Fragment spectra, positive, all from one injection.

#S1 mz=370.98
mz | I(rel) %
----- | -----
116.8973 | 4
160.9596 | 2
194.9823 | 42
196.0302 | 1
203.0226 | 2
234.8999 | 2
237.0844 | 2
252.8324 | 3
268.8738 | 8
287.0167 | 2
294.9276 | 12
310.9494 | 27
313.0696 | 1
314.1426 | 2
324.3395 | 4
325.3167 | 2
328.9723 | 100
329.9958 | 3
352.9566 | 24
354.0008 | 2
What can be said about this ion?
Reads as inorganic or metal-containing ion. Estimated probability 0.65. Retention 3521 s.

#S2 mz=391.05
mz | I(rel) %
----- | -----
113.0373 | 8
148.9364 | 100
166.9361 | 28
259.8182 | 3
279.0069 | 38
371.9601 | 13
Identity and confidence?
Reads as inorganic or metal-containing ion. Estimated probability 0.65. Retention 3580 s.

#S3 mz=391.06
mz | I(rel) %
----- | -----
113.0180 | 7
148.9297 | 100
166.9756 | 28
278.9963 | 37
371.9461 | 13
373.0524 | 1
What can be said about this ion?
Reads as inorganic or metal-containing ion. Estimated probability 0.65. Retention 3674 s.

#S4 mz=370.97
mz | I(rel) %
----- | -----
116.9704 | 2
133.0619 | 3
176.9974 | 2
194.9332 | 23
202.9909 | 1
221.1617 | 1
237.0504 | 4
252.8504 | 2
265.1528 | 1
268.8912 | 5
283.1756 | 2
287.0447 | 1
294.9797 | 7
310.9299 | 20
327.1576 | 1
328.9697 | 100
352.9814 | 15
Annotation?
Reads as inorganic or metal-containing ion. Estimated probability 0.65. Retention 3624 s.

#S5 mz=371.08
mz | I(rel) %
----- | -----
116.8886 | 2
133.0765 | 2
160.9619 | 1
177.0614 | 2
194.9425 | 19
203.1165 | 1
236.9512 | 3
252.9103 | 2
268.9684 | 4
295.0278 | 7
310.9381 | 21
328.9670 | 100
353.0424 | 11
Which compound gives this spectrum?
Reads as inorganic or metal-containing ion. Estimated probability 0.65. Retention 3607 s.

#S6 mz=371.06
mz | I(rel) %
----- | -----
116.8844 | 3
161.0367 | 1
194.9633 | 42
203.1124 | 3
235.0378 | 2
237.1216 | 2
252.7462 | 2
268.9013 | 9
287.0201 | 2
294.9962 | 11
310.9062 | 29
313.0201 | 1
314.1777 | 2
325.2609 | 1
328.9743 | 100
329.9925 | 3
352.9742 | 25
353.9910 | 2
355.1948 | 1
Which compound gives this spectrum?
Reads as inorganic or metal-containing ion. Estimated probability 0.65. Retention 3592 s.

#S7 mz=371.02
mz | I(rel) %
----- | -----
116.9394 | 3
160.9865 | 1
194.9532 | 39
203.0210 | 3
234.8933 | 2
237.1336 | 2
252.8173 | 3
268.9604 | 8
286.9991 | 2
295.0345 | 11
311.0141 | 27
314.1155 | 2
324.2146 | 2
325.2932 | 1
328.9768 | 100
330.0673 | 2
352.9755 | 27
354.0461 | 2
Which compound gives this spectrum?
Reads as inorganic or metal-containing ion. Estimated probability 0.80. Retention 3625 s.

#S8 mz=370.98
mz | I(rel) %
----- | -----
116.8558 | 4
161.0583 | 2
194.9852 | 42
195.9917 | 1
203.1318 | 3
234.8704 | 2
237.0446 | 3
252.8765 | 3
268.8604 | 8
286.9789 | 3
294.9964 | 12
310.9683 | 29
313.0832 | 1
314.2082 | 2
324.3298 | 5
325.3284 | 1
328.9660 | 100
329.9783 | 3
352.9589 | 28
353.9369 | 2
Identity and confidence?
Reads as inorganic or metal-containing ion. Estimated probability 0.65. Retention 3597 s.

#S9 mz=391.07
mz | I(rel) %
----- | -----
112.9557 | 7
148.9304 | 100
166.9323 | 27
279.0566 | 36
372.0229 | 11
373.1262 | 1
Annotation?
Reads as inorganic or metal-containing ion. Estimated probability 0.65. Retention 3564 s.

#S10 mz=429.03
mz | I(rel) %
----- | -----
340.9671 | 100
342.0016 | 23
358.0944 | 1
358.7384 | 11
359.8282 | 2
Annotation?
Reads as inorganic or metal-containing ion. Estimated probability 0.65. Retention 3571 s.

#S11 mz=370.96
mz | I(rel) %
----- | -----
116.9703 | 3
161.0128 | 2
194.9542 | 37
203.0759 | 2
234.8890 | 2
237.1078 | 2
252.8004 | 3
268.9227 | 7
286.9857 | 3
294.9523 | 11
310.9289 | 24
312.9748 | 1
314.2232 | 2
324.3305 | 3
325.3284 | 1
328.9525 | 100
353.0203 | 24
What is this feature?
Reads as inorganic or metal-containing ion. Estimated probability 0.65. Retention 3675 s.

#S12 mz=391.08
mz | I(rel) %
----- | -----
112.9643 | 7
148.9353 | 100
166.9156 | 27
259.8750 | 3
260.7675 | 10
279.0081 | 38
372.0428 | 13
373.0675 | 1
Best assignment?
Reads as inorganic or metal-containing ion. Estimated probability 0.65. Retention 3630 s.

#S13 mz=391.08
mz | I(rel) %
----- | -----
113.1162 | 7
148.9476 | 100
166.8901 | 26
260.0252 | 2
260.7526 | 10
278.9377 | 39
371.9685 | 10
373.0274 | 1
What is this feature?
Reads as inorganic or metal-containing ion. Estimated probability 0.65. Retention 3591 s.

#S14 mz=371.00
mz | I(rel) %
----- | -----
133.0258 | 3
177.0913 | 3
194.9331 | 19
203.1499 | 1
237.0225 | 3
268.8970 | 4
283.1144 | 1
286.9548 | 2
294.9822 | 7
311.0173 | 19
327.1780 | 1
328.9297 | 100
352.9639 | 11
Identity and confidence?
Reads as inorganic or metal-containing ion. Estimated probability 0.65. Retention 3590 s.

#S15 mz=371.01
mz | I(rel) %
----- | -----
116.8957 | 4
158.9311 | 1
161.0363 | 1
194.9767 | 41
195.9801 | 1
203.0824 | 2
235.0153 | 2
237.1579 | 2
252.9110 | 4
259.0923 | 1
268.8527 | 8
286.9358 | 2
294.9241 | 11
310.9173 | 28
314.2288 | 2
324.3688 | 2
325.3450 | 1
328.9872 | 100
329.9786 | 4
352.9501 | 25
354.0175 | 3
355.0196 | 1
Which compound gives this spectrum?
Reads as inorganic or metal-containing ion. Estimated probability 0.65. Retention 3549 s.

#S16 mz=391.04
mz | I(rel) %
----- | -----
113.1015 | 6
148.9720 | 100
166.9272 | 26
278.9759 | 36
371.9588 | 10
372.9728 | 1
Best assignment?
Reads as inorganic or metal-containing ion. Estimated probability 0.65. Retention 3586 s.

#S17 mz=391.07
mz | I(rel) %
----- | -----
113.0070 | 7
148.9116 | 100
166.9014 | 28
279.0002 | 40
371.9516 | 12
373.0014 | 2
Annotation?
Reads as inorganic or metal-containing ion. Estimated probability 0.65. Retention 3652 s.

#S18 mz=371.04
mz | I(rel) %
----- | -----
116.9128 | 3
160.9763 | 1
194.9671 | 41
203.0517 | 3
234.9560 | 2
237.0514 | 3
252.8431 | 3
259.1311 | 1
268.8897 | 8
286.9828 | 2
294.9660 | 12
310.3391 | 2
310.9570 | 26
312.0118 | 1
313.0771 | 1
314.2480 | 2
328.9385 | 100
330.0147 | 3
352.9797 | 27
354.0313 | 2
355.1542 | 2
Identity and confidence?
Reads as inorganic or metal-containing ion. Estimated probability 0.65. Retention 3561 s.

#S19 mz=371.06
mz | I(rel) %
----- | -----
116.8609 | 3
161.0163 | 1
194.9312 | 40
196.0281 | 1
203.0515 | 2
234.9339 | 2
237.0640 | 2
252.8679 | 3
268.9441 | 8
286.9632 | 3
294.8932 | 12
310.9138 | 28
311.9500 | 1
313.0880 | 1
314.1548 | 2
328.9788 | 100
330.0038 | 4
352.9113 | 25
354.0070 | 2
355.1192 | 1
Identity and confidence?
Reads as inorganic or metal-containing ion. Estimated probability 0.65. Retention 3664 s.

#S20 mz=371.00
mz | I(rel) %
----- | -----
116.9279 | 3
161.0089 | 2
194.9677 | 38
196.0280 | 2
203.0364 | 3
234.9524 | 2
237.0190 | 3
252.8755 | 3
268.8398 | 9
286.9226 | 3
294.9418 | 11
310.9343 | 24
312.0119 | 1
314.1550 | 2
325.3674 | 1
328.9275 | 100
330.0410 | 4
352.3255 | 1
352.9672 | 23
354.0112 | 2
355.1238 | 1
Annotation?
Reads as inorganic or metal-containing ion. Estimated probability 0.65. Retention 3538 s.

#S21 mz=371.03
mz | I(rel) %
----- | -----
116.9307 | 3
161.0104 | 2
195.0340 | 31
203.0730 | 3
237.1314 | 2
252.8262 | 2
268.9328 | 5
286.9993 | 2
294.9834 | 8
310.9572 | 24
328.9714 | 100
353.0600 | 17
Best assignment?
Reads as inorganic or metal-containing ion. Estimated probability 0.65. Retention 3666 s.

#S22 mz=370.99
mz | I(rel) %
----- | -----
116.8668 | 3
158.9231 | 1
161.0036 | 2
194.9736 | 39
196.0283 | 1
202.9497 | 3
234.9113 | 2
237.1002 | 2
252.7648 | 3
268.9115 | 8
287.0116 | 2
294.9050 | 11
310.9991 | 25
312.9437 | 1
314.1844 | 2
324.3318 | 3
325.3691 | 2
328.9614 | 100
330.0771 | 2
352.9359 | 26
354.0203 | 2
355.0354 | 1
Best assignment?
Reads as inorganic or metal-containing ion. Estimated probability 0.65. Retention 3581 s.

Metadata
Study organism: Uncultured marine microbial community
Mass spectrometer: LTQ
Material: marine particulate organic matter
Setting: water column depth 140 m
Method: positive ionization, LTQ
Extract: intact polar lipids
Study: Intact Polar Lipids from Marine Particulate Org Surface
